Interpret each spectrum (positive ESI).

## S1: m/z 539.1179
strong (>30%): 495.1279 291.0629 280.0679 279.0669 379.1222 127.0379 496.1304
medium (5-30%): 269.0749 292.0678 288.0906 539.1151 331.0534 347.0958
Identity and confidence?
Ion formula probably C25H24NaO12+. This scan alone may not settle the call. RT 4.7 min.

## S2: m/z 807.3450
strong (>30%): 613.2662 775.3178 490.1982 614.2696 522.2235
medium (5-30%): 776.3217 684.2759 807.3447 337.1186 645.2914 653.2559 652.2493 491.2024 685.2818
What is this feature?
[M+H]+ of C41H50N4O13; a weak lead is C=CC1=C(C)C(Cc2[nH]c(C3c4[nH]c(Cc5[nH]c(C=O)c(C)c5CCOC5OC(CO)C(O)C(O)C5O)c(C)c4C(=O)C3C(=O)OC)c(CCC(=O)O)c2C)NC1=O or something close to it. Likely class: Tetrapyrroles and derivatives. RT 4.7 min.
Peaks: 337.1186 = C19H17N2O4+; 490.1982 = C27H28N3O6+; 522.2235 = C28H32N3O7+; 652.2493 = C33H38N3O11+; 684.2759 = C34H42N3O12+; 775.3178 = C40H47N4O12+; 807.3447 = precursor
Chance of each structure for C41H50N4O13 [M+H]+: C=CC1=C(C)C(Cc2[nH]c(C3c4[nH]c(Cc5[nH]c(C=O)c(C)c5CCOC5OC(CO)C(O)C(O)C5O)c(C)c4C(=O)C3C(=O)OC)c(CCC(=O)O)c2C)NC1=O (0.62); none of these (0.38)

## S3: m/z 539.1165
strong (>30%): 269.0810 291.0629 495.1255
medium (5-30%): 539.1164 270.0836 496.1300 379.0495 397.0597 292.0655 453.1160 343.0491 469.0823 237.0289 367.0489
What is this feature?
[M+Na]+ of C25H24O12; a weak lead is 6'-Malonyl Ononin, COc1ccc(-c2coc3cc(OC4OC(COC(=O)CC(=O)O)C(O)C(O)C4O)ccc3c2=O)cc1 or something close to it. Likely class: Isoflavonoids. RT 4.6 min.
Peaks: 269.0810 = C16H13O4+; 291.0629 = C16H12NaO4+; 453.1160 = C22H22NaO9+; 495.1255 = C24H24NaO10+; 539.1164 = precursor
Chance of each structure for C25H24O12 [M+Na]+: 6'-Malonyl Ononin, COc1ccc(-c2coc3cc(OC4OC(COC(=O)CC(=O)O)C(O)C(O)C4O)ccc3c2=O)cc1 (0.59); Cc1ccc(-c2coc3cc(OC4OC(COC(=O)CC(=O)O)C(O)C(O)C4O)cc(O)c3c2=O)cc1 (0.05); COc1ccc2c(=O)c(-c3ccc(OC4OC(COC(=O)CC(=O)O)C(O)C(O)C4O)cc3)coc2c1 (in silico) (0.03); none of these (0.33)

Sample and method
Source given for the study: food metagenome
Mass spectrometer: maXis
This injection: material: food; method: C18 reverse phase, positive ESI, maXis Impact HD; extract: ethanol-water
Project: GFOP - Food - Plate1-26;28
Keywords: Food, Global FoodOmics, GFOP, Beverage
MassIVE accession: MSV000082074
